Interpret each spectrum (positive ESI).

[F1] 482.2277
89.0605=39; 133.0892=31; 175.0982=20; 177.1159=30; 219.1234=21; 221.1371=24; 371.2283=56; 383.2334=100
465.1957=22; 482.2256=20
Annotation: Small ions: 89.0605 C4H9O2+. Possible markers: 89.0605 (polyethylene glycol unit). tR 2.3 min.

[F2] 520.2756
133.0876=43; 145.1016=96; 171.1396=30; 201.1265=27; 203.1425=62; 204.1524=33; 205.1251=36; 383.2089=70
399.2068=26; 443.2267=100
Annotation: Best ion formula, uncertain: C24H42NO11+. Another ion of the same compound would help confirm this. (p = 0.59). tR 4.6 min.
Fragment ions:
- m/z 145.1016 C11H13+
- m/z 201.1265 C14H17O+
- m/z 203.1425 C14H19O+
- m/z 383.2089 C23H29NO4+•
- m/z 443.2267 C22H35O9+ (loss of C2H7NO2)

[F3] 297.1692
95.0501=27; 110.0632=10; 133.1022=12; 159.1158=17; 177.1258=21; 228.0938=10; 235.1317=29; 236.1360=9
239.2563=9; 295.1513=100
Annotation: Best ion formula, uncertain: C16H25O5+. This scan alone may not settle the call. tR 4.5 min.

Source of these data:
Sample origin: Homo sapiens
Acquired on: maXis
Study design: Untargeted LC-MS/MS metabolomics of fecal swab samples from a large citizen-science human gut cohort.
Clinical group: unhealthy (not otherwise specified)
Extract: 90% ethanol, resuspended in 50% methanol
Material: feces
Data set: AmericanGut3K dataset
